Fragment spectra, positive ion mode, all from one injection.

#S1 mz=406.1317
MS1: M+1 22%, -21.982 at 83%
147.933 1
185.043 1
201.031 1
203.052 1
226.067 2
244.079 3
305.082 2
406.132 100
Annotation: Peaks explained: 244.079 C8H15NNaO6+, 203.052 C6H12NaO6+. Tentatively Gal.beta.1-4GlcNAc, CC(=O)NC1C(O)OC(CO)C(OC2OC(CO)C(O)C(O)C2O)C1O or a related isomer (C14H25NO11, [M+Na]+). Likely class: Organooxygen compounds. (p = 0.67). It comes off at 8.6 min. CE 57.
Possible structures for C14H25NO11 [M+Na]+ (probability): Glycan Lacto-N-biose, CC(=O)NC1C(O)OC(CO)C(O)C1OC1OC(CO)C(O)C(O)C1O (17%); CC(=O)NC1C(CO)OC(O)C(O)C1OC1OC(CO)C(O)C(O)C1O (8%); CC(=O)NC1C(O)OC(CO)C(O)C1OC1(CO)OC(CO)C(O)C1O (7%); GlcNAcbeta1-3Galbeta, CC(=O)NC1C(OC2C(O)C(O)OC(CO)C2O)OC(CO)C(O)C1O (5%); Gal.beta.1-4GlcNAc, CC(=O)NC1C(O)OC(CO)C(OC2OC(CO)C(O)C(O)C2O)C1O (4%); something else (59%)

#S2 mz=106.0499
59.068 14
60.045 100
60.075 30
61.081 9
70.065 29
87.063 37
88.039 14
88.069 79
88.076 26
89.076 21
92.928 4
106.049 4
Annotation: Main product ions: 88.039 C3H6NO2+, 60.045 C2H6NO+. Ion C3H8NO3+, likely [M+H]+ of C3H7NO3; structure open. Some main peaks are unassigned, so the spectrum may be mixed. The spectrum may be mixed. It comes off at 8.6 min. CE 57.

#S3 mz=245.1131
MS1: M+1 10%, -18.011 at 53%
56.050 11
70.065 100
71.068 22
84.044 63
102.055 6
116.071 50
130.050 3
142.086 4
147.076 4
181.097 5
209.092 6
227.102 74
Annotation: Fragment formulas: 227.102 C10H15N2O4+, 209.092 C10H13N2O3+, 116.071 C5H10NO2+, 84.044 C4H6NO+, 70.065 C4H8N+, 56.050 C3H6N+. Tentatively Glu-Pro, NC(CCC(=O)O)C(=O)N1CCCC1C(=O)O or a related isomer (C10H16N2O5, [M+H]+). (p = 0.67). It comes off at 8.6 min. CE 57.
Possible structures for C10H16N2O5 [M+H]+ (probability): Glu-Pro, NC(CCC(=O)O)C(=O)N1CCCC1C(=O)O (67%); something else (33%)

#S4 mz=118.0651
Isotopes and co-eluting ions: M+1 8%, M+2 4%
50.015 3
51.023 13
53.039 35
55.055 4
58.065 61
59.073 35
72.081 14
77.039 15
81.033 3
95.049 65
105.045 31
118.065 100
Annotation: Ion formula C8H8N+; adduct and structure open. It comes off at 8.7 min. CE 57.

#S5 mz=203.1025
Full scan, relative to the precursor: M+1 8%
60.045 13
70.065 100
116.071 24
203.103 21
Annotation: Fragments: 116.071 C5H10NO2+, 70.065 C4H8N+, 60.045 C2H6NO+. [M+H]+ of C8H14N2O4; probably Ser-Pro, NC(CO)C(=O)N1CCCC1C(=O)O or a near isomer. Likely class: Carboxylic acids and derivatives. (p = 0.70). It comes off at 8.7 min. CE 57.
Possible structures for C8H14N2O4 [M+H]+ (probability): Ser-Pro, NC(CO)C(=O)N1CCCC1C(=O)O (70%); something else (30%)

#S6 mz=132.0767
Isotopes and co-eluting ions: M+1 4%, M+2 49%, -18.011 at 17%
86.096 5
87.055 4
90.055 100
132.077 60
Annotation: Likely Creatine, CN(CC(=O)O)C(=N)N (C4H9N3O2, [M+H]+). Likely class: Carboxylic acids and derivatives. (p = 0.85). It comes off at 8.7 min. CE 57.
Possible structures for C4H9N3O2 [M+H]+ (probability): Creatine, CN(CC(=O)O)C(=N)N (85%); something else (15%)

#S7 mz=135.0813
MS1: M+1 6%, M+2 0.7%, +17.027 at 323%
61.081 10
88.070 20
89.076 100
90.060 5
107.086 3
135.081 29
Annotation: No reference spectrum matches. No formula scored well. Losses from the precursor: CH2O2 to 89.076, C2H2O3 to 61.081. It comes off at 8.7 min. CE 57.

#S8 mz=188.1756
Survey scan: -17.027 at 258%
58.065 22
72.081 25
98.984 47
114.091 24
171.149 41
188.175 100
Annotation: Peaks explained: 171.149 C9H19N2O+, 72.081 C4H10N+. Likely N8-Acetylspermidine, CC(=O)NCCCCNCCCN (C9H21N3O, [M+H]+). Likely class: Carboximidic acids and derivatives. (p = 0.73). It comes off at 8.7 min. CE 57.
Possible structures for C9H21N3O [M+H]+ (probability): N8-Acetylspermidine, CC(=O)NCCCCNCCCN (73%); something else (27%)

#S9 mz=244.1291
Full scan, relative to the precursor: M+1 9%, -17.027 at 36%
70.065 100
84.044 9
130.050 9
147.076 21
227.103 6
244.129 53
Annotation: [M+H]+ of C10H17N3O4; probably Pro-Gln, NC(=O)CCC(NC(=O)C1CCCN1)C(=O)O or a near isomer. Likely class: Carboxylic acids and derivatives. (p = 0.84). It comes off at 8.7 min. CE 57.
Possible structures for C10H17N3O4 [M+H]+ (probability): Pro-Gln, NC(=O)CCC(NC(=O)C1CCCN1)C(=O)O (84%); something else (16%)

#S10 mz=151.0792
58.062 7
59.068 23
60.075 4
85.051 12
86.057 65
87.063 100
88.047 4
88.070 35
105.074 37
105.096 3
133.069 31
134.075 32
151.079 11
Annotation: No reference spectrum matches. No formula scored well. Losses from the precursor: H2O to 133.069, CH2O2 to 105.074, CH2O2 + H2O to 87.063. The spectrum may be mixed. It comes off at 8.7 min. CE 57.

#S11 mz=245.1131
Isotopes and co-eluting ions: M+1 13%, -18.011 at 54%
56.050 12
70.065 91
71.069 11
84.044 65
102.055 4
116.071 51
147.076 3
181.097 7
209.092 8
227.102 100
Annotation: Tentatively Glu-Pro, NC(CCC(=O)O)C(=O)N1CCCC1C(=O)O or a related isomer (C10H16N2O5, [M+H]+). Likely class: Carboxylic acids and derivatives. (p = 0.68). It comes off at 8.7 min. CE 57.
Possible structures for C10H16N2O5 [M+H]+ (probability): Glu-Pro, NC(CCC(=O)O)C(=O)N1CCCC1C(=O)O (68%); something else (32%)

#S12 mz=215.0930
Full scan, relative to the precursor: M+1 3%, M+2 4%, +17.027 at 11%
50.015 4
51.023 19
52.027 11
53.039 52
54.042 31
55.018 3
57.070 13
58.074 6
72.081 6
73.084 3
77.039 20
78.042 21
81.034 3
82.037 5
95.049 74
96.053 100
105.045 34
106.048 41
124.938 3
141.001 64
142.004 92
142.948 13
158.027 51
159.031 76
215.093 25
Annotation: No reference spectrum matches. No formula scored well. Losses from the precursor: C4H8 to 159.031. Low-mass fragments fit 105.045 C6H5N2+, 95.049 C6H7O+, 77.039 C6H5+, 53.039 C4H5+, 51.023 C4H3+. It comes off at 8.7 min. CE 57.

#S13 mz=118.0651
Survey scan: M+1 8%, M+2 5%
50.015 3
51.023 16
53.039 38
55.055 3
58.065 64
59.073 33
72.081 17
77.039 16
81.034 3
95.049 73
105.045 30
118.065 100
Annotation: Fragment formulas: 53.039 C4H5+, 51.023 C4H3+. Ion formula C8H8N+; adduct and structure open. It comes off at 8.7 min. CE 57.

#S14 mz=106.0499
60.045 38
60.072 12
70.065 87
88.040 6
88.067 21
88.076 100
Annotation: Main product ions: 88.040 C3H6NO2+, 60.045 C2H6NO+. Ion C3H8NO3+, likely [M+H]+ of C3H7NO3; structure open. Some main peaks are unassigned, so the spectrum may be mixed. The spectrum may be mixed. It comes off at 8.8 min. CE 57.

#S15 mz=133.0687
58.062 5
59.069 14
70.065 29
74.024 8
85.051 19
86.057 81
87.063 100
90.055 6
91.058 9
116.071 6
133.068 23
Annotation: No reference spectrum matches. No formula scored well. Losses from the precursor: CH2O2 to 87.063, C2H2O3 to 59.069. Low-mass fragments fit 70.065 C4H8N+. Commonly read as 70.065 (proline immonium), though other structures fit. It comes off at 8.8 min. CE 57.

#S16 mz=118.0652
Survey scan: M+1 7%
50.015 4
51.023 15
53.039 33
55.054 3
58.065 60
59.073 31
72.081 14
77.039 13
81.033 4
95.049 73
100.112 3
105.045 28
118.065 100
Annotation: Ion formula C8H8N+; adduct and structure open. It comes off at 8.8 min. CE 57.

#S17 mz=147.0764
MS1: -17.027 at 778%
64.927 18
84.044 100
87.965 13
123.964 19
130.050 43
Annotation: Fragments: 130.050 C5H8NO3+, 84.044 C4H6NO+. Likely Glutamine, NC(=O)CCC(N)C(=O)O (C5H10N2O3, [M+H]+). (p = 0.88). It comes off at 8.8 min. CE 57.
Possible structures for C5H10N2O3 [M+H]+ (probability): Glutamine, NC(=O)CCC(N)C(=O)O (88%); something else (12%)

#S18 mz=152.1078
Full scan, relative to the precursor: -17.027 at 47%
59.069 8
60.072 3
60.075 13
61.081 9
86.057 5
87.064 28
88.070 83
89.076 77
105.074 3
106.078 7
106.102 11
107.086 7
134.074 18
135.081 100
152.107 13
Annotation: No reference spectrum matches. No formula scored well. Losses from the precursor: NH3 to 135.081, CH2O2 to 106.102. It comes off at 8.8 min. CE 57.

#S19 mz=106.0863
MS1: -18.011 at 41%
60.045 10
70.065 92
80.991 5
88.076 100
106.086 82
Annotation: Fragments: 88.076 C4H10NO+, 70.065 C4H8N+, 60.045 C2H6NO+. [M+H]+ of C4H11NO2; best candidate, uncertain: Diethanolamine, OCCNCCO. Likely class: Organonitrogen compounds. (p = 0.60). It comes off at 8.8 min. CE 57.
Possible structures for C4H11NO2 [M+H]+ (probability): Diethanolamine, OCCNCCO (60%); something else (40%)

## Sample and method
Organism: Homo sapiens; Rickettsia parkeri
MS platform: Thermo Q Exactive HF hybrid Orbitrap
Study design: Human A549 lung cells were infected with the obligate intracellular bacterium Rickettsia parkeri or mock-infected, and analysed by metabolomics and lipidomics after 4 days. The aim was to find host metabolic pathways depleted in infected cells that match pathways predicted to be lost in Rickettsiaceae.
Strain: A549
Treatment: Rickettsia parkeri infection
Material: A549 cells
Time: 4 days
Run details: genotype: Rickettsia parkeri & human
Dataset: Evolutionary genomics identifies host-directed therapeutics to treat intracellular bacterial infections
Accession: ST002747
